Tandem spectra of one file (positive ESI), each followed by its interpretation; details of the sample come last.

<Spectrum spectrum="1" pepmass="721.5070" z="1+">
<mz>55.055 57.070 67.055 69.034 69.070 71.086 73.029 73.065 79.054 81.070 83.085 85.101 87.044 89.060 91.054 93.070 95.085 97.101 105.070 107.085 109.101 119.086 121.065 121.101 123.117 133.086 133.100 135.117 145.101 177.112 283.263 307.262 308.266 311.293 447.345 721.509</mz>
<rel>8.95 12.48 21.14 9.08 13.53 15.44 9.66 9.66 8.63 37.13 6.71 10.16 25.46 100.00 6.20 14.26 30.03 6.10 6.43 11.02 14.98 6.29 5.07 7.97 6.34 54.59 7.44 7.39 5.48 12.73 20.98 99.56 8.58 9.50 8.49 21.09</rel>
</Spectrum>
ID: [M+Na]+ of C36H74O12; a weak lead is CCCCCCCCCCCCCCOCCOCCOCCOCCOCCOCCOCCOCCOCCOCCOCCO or something close to it. Another ion of the same compound would help confirm this. Estimated probability 0.51. Observed at 7.5 min.
Fragment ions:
- 55.055 = C4H7+
- 57.070 = C4H9+
- 67.055 = C5H7+
- 69.034 = C4H5O+
- 69.070 = C5H9+
- 71.086 = C5H11+
- 73.029 = C3H5O2+
- 73.065 = C4H9O+
- 79.054 = C6H7+
- 81.070 = C6H9+
- 83.085 = C6H11+
- 85.101 = C6H13+
- 87.044 = C4H7O2+
- 89.060 = C4H9O2+
- 91.054 = C7H7+
- 93.070 = C7H9+
- 95.085 = C7H11+
- 97.101 = C7H13+
- 105.070 = C8H9+
- 107.085 = C8H11+
- 109.101 = C8H13+
- 119.086 = C9H11+
- 121.065 = C8H9O+
- 121.101 = C9H13+
- 123.117 = C9H15+
- 135.117 = C10H15+
- 145.101 = C11H13+
- 177.112 = C8H17O4+
- 283.263 = C18H35O2+
- 307.262 = C20H35O2+
- 311.293 = C20H39O2+
- 721.509 = C36H74NaO12+ precursor

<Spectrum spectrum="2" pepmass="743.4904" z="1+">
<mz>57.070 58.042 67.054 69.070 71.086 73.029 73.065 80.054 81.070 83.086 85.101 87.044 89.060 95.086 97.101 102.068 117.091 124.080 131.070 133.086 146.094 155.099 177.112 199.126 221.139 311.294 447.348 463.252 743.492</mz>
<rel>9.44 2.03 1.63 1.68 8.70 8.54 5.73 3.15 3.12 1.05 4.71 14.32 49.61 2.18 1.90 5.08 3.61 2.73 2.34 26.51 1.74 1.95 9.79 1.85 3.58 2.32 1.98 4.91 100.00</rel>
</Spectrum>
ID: [M+Na]+ of C38H72O12; a weak lead is CCCCCC=CCC=CCCCCCCCC(=O)OCCOCCOCCOCCOCCOCCOCCOCCOCCOCCO or something close to it. Another ion of the same compound would help confirm this. Estimated probability 0.61. Observed at 7.5 min.
Fragment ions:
- 57.070 = C4H9+
- 71.086 = C5H11+
- 73.029 = C3H5O2+
- 73.065 = C4H9O+
- 81.070 = C6H9+
- 85.101 = C6H13+
- 87.044 = C4H7O2+
- 89.060 = C4H9O2+
- 95.086 = C7H11+
- 117.091 = C6H13O2+
- 131.070 = C6H11O3+
- 177.112 = C8H17O4+
- 221.139 = C10H21O5+
- 311.294 = C20H39O2+
- 743.492 = C38H72NaO12+ precursor

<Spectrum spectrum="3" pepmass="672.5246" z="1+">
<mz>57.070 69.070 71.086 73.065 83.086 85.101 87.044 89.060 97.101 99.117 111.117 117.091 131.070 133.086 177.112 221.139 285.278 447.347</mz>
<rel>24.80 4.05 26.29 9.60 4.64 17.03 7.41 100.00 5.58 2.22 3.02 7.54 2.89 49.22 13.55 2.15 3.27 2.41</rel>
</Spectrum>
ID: [M+NH4]+ of C34H70O11; a weak lead is CCCCCCCCCCCCCCOCCOCCOCCOCCOCCOCCOCCOCCOCCOCCO or something close to it. Likely class: Organooxygen compounds. Estimated probability 0.60. Observed at 7.5 min.
Fragment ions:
- 57.070 = C4H9+
- 69.070 = C5H9+
- 71.086 = C5H11+
- 73.065 = C4H9O+
- 83.086 = C6H11+
- 85.101 = C6H13+
- 87.044 = C4H7O2+
- 89.060 = C4H9O2+
- 97.101 = C7H13+
- 117.091 = C6H13O2+
- 177.112 = C8H17O4+
Chance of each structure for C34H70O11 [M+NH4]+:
- 0.60 CCCCCCCCCCCCCCOCCOCCOCCOCCOCCOCCOCCOCCOCCOCCO
- 0.40 none of these

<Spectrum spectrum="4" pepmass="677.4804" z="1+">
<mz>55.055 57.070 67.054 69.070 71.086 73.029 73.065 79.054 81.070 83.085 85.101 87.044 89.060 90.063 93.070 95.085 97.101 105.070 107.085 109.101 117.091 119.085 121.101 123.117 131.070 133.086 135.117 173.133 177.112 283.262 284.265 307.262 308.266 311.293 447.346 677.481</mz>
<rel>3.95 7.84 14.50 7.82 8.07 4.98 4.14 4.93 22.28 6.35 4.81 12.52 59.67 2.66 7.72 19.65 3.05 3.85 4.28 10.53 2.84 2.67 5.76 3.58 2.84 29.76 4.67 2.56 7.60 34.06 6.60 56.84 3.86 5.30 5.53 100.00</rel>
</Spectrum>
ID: Fragments with one fitting formula: 135.117 C10H15+, 123.117 C9H15+, 121.101 C9H13+, 109.101 C8H13+, 107.085 C8H11+, 105.070 C8H9+, 97.101 C7H13+, 95.085 C7H11+, 93.070 C7H9+, 89.060 C4H9O2+, 87.044 C4H7O2+, 85.101 C6H13+, 83.085 C6H11+, 81.070 C6H9+, 79.054 C6H7+, 73.065 C4H9O+, 73.029 C3H5O2+, 71.086 C5H11+, 69.070 C5H9+, 67.054 C5H7+, 57.070 C4H9+, 55.055 C4H7+. Ranked ion formulas (unconfirmed): C36H69O11+ (score 0.33, explains 93%). Observed at 7.5 min.

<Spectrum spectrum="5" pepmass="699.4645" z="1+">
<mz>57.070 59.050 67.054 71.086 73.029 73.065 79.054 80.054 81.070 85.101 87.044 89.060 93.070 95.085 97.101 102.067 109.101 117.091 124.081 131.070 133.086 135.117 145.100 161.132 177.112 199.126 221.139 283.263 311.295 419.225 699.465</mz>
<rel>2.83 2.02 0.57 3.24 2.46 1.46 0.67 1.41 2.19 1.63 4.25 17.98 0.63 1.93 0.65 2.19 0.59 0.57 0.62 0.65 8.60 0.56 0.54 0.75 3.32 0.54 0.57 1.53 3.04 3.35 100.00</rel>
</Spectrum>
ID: C36H68NaO11+; most likely C36H68O11 as [M+Na]+. No structure assigned. Likely class: Fatty Acyls. Another ion of the same compound would help confirm this. Estimated probability 0.87. Observed at 7.6 min.
Fragment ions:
- 57.070 = C4H9+
- 59.050 = C3H7O+
- 71.086 = C5H11+
- 73.029 = C3H5O2+
- 73.065 = C4H9O+
- 81.070 = C6H9+
- 85.101 = C6H13+
- 87.044 = C4H7O2+
- 89.060 = C4H9O2+
- 95.085 = C7H11+
- 161.132 = C12H17+
- 177.112 = C8H17O4+
- 283.263 = C18H35O2+
- 311.295 = C20H39O2+
- 419.225 = C18H36NaO9+
- 699.465 = C36H68NaO11+ precursor

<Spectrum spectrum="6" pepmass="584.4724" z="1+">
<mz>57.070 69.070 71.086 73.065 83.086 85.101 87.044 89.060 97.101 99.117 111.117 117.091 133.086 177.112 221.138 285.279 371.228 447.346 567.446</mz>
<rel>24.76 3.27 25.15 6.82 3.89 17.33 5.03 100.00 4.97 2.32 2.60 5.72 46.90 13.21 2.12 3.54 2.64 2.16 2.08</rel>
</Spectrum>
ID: [M+NH4]+ of C30H62O9; a weak lead is CCCCCCCCCCCCCCOCCOCCOCCOCCOCCOCCOCCOCCO or something close to it. Likely class: Organooxygen compounds. Estimated probability 0.50. Observed at 7.6 min.
Fragment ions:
- 57.070 = C4H9+
- 71.086 = C5H11+
- 73.065 = C4H9O+
- 85.101 = C6H13+
- 87.044 = C4H7O2+
- 89.060 = C4H9O2+
- 97.101 = C7H13+
- 117.091 = C6H13O2+
- 177.112 = C8H17O4+
Chance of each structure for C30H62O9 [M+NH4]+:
- 0.50 CCCCCCCCCCCCCCOCCOCCOCCOCCOCCOCCOCCOCCO
- 0.50 none of these

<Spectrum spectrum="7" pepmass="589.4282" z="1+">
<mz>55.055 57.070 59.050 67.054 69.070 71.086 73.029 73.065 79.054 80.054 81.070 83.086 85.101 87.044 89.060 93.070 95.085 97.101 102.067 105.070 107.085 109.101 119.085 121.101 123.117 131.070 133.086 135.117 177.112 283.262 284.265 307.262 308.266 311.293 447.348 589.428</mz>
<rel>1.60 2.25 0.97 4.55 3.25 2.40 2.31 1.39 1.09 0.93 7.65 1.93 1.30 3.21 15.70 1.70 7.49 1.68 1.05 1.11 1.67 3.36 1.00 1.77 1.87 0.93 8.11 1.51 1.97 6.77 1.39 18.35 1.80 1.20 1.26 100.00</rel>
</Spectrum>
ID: Fragments with one fitting formula: 135.117 C10H15+, 131.070 C6H11O3+, 123.117 C9H15+, 121.101 C9H13+, 119.085 C9H11+, 109.101 C8H13+, 107.085 C8H11+, 105.070 C8H9+, 97.101 C7H13+, 95.085 C7H11+, 93.070 C7H9+, 89.060 C4H9O2+, 87.044 C4H7O2+, 85.101 C6H13+, 83.086 C6H11+, 81.070 C6H9+, 79.054 C6H7+, 73.065 C4H9O+, 73.029 C3H5O2+, 71.086 C5H11+, 69.070 C5H9+, 67.054 C5H7+, 59.050 C3H7O+, 57.070 C4H9+, 55.055 C4H7+. Ranked ion formulas (unconfirmed): C32H61O9+ (score 0.16, explains 97%). Observed at 7.6 min.

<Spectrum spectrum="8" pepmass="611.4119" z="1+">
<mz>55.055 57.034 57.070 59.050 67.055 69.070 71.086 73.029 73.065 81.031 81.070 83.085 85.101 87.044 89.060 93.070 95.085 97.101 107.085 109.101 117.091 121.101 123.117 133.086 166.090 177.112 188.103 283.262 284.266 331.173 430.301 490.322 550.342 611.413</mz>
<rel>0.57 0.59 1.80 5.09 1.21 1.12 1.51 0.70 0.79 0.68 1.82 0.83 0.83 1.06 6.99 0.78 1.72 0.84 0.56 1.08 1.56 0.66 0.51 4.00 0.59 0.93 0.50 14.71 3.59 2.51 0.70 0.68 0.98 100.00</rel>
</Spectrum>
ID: C32H60NaO9+; most likely C32H60O9 as [M+Na]+. No structure assigned. Likely class: Fatty Acyls. Another ion of the same compound would help confirm this. Estimated probability 0.84. Observed at 7.6 min.
Fragment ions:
- 57.034 = C3H5O+
- 57.070 = C4H9+
- 59.050 = C3H7O+
- 67.055 = C5H7+
- 69.070 = C5H9+
- 71.086 = C5H11+
- 73.029 = C3H5O2+
- 73.065 = C4H9O+
- 81.031 = C3H6NaO+
- 81.070 = C6H9+
- 83.085 = C6H11+
- 85.101 = C6H13+
- 87.044 = C4H7O2+
- 93.070 = C7H9+
- 95.085 = C7H11+
- 97.101 = C7H13+
- 109.101 = C8H13+
- 117.091 = C6H13O2+
- 121.101 = C9H13+
- 283.262 = C18H35O2+
- 331.173 = C14H28NaO7+
- 611.413 = C32H60NaO9+ precursor

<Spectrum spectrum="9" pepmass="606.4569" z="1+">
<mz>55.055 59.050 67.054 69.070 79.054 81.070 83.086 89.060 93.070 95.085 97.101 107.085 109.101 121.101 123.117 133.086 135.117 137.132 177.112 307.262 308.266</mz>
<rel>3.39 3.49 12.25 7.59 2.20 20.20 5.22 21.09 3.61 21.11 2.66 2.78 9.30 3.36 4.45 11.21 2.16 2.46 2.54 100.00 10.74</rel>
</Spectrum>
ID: C32H64NO9+; most likely C32H60O9 as [M+NH4]+. No structure assigned. Likely class: Fatty Acyls. Estimated probability 0.88. Observed at 7.6 min.
Fragment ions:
- 67.054 = C5H7+
- 69.070 = C5H9+
- 81.070 = C6H9+
- 83.086 = C6H11+
- 95.085 = C7H11+
- 109.101 = C8H13+
- 123.117 = C9H15+
- 307.262 = C20H35O2+
Chance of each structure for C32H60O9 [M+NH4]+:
- 0.18 CCCCCC=CCC=CCCCCCCCC(=O)OCCOCCOCCOCCOCCOCCOCCO (in silico)
- 0.82 none of these

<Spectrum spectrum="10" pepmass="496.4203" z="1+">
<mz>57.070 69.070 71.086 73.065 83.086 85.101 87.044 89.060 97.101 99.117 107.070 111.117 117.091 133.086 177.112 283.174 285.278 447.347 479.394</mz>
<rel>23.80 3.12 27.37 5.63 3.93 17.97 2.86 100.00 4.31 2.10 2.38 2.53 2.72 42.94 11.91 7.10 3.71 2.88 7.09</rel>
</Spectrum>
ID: [M+NH4]+ of C26H54O7; a weak lead is 3,6,9,12,15,18-Hexaoxadotriacontan-1-ol, CCCCCCCCCCCCCCOCCOCCOCCOCCOCCOCCO or something close to it. Likely class: Organooxygen compounds. Estimated probability 0.58. Observed at 7.6 min.
Fragment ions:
- 57.070 = C4H9+
- 71.086 = C5H11+
- 73.065 = C4H9O+
- 85.101 = C6H13+
- 97.101 = C7H13+
- 283.174 = C12H27O7+
- 479.394 = C26H55O7+ (NH3 lost)
Chance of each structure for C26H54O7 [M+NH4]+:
- 0.58 3,6,9,12,15,18-Hexaoxadotriacontan-1-ol, CCCCCCCCCCCCCCOCCOCCOCCOCCOCCOCCO
- 0.42 none of these

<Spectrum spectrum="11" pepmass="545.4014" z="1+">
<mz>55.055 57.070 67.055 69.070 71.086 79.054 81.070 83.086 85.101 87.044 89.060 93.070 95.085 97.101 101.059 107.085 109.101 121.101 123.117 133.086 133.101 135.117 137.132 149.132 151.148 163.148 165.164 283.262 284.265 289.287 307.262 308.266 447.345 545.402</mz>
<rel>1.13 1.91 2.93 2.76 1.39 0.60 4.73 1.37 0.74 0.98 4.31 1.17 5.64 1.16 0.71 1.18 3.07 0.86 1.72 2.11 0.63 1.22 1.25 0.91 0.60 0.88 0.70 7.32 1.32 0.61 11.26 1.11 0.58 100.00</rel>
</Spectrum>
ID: C28H58NaO8+; most likely C28H58O8 as [M+Na]+. No structure assigned. Another ion of the same compound would help confirm this. Estimated probability 0.79. Observed at 7.6 min.
Fragment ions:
- 55.055 = C4H7+
- 57.070 = C4H9+
- 67.055 = C5H7+
- 69.070 = C5H9+
- 71.086 = C5H11+
- 79.054 = C6H7+
- 81.070 = C6H9+
- 83.086 = C6H11+
- 85.101 = C6H13+
- 87.044 = C4H7O2+
- 93.070 = C7H9+
- 95.085 = C7H11+
- 97.101 = C7H13+
- 101.059 = C5H9O2+
- 107.085 = C8H11+
- 109.101 = C8H13+
- 121.101 = C9H13+
- 123.117 = C9H15+
- 135.117 = C10H15+
- 137.132 = C10H17+
- 149.132 = C11H17+
- 151.148 = C11H19+
- 163.148 = C12H19+
- 165.164 = C12H21+
- 283.262 = C18H35O2+
- 545.402 = C28H58NaO8+ precursor

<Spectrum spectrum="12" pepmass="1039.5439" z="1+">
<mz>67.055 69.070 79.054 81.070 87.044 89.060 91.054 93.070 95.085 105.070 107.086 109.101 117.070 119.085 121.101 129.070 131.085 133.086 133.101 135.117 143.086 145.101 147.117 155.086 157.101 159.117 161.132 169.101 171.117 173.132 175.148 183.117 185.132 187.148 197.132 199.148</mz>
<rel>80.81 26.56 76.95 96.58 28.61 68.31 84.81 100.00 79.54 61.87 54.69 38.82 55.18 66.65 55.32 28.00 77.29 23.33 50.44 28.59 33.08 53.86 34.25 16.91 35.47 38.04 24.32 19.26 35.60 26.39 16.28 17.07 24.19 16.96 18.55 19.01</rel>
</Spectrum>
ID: Fragments with one fitting formula: 173.132 C13H17+, 171.117 C13H15+, 169.101 C13H13+, 161.132 C12H17+, 159.117 C12H15+, 157.101 C12H13+, 155.086 C12H11+, 147.117 C11H15+, 145.101 C11H13+, 143.086 C11H11+, 135.117 C10H15+, 131.085 C10H11+, 129.070 C10H9+, 121.101 C9H13+, 119.085 C9H11+, 117.070 C9H9+, 109.101 C8H13+, 107.086 C8H11+, 105.070 C8H9+, 95.085 C7H11+, 93.070 C7H9+, 91.054 C7H7+, 89.060 C4H9O2+, 87.044 C4H7O2+, 81.070 C6H9+, 79.054 C6H7+, 69.070 C5H9+, 67.055 C5H7+. Observed at 7.6 min.

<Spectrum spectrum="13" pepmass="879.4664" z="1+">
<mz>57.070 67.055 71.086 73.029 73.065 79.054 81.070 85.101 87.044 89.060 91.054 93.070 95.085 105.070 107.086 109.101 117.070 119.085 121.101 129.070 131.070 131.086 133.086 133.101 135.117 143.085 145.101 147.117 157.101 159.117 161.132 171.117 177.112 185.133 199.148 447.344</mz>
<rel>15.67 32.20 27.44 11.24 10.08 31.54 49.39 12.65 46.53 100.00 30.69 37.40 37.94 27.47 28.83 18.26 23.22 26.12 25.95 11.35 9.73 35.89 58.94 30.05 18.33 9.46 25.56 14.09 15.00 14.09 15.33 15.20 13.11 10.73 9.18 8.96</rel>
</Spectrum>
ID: Fragments with one fitting formula: 171.117 C13H15+, 161.132 C12H17+, 159.117 C12H15+, 157.101 C12H13+, 147.117 C11H15+, 145.101 C11H13+, 143.085 C11H11+, 135.117 C10H15+, 131.086 C10H11+, 131.070 C6H11O3+, 129.070 C10H9+, 121.101 C9H13+, 119.085 C9H11+, 117.070 C9H9+, 109.101 C8H13+, 107.086 C8H11+, 105.070 C8H9+, 95.085 C7H11+, 93.070 C7H9+, 91.054 C7H7+, 89.060 C4H9O2+, 87.044 C4H7O2+, 85.101 C6H13+, 81.070 C6H9+, 79.054 C6H7+, 73.065 C4H9O+, 73.029 C3H5O2+, 71.086 C5H11+, 67.055 C5H7+, 57.070 C4H9+. Observed at 7.6 min.

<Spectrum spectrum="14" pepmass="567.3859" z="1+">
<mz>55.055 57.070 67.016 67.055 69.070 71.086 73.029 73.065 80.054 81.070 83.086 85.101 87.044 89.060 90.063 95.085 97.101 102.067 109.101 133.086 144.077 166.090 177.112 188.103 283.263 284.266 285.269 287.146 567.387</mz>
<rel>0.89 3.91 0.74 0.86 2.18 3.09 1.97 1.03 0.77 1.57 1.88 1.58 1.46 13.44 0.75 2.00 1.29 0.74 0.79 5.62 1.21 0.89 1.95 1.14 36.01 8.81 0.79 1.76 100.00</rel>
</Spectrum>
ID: [M+Na]+ of C30H56O8; a weak lead is CCCCCC=CCC=CCCCCCCCC(=O)OCCOCCOCCOCCOCCOCCO or something close to it. Likely class: Fatty Acyls. Another ion of the same compound would help confirm this. Estimated probability 0.59. Observed at 7.6 min.
Fragment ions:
- 57.070 = C4H9+
- 69.070 = C5H9+
- 71.086 = C5H11+
- 73.029 = C3H5O2+
- 81.070 = C6H9+
- 83.086 = C6H11+
- 85.101 = C6H13+
- 87.044 = C4H7O2+
- 95.085 = C7H11+
- 283.263 = C18H35O2+
- 287.146 = C12H24NaO6+
- 567.387 = C30H56NaO8+ precursor

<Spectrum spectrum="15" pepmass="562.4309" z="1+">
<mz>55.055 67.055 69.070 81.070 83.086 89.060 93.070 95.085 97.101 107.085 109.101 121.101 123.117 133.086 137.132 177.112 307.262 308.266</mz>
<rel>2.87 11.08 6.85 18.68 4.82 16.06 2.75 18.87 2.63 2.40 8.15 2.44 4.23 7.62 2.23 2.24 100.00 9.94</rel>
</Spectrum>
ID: [M+NH4]+ of C30H56O8; a weak lead is CCCCCC=CCC=CCCCCCCCC(=O)OCCOCCOCCOCCOCCOCCO or something close to it. Likely class: Fatty Acyls. Estimated probability 0.63. Observed at 7.6 min.
Fragment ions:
- 67.055 = C5H7+
- 69.070 = C5H9+
- 81.070 = C6H9+
- 83.086 = C6H11+
- 95.085 = C7H11+
- 109.101 = C8H13+
- 123.117 = C9H15+
- 307.262 = C20H35O2+
Chance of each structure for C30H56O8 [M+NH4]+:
- 0.63 CCCCCC=CCC=CCCCCCCCC(=O)OCCOCCOCCOCCOCCOCCO
- 0.37 none of these

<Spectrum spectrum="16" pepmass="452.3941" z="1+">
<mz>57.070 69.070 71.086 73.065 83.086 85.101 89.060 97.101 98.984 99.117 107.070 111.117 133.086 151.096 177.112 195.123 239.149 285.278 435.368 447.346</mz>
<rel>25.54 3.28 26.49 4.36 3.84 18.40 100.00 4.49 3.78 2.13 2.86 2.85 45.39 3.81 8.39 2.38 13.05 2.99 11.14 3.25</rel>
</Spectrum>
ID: [M+NH4]+ of C24H50O6; a weak lead is CCCCCCCCCCCCCCOCCOCCOCCOCCOCCO or something close to it. Likely class: Organooxygen compounds. Estimated probability 0.55. Observed at 7.7 min.
Fragment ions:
- 57.070 = C4H9+
- 71.086 = C5H11+
- 73.065 = C4H9O+
- 85.101 = C6H13+
- 97.101 = C7H13+
- 239.149 = C10H23O6+
- 435.368 = C24H51O6+ (NH3 lost)
Chance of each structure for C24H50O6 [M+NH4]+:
- 0.55 CCCCCCCCCCCCCCOCCOCCOCCOCCOCCO
- 0.45 none of these

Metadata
Species: Homo sapiens
Mass spectrometer: Q Exactive
Study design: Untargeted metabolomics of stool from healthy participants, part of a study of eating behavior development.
Method: C18 RP-UHPLC, Q Exactive, positive mode
Clinical group: healthy
Extract: ethanol-water (9:1)
Material: stool
Title: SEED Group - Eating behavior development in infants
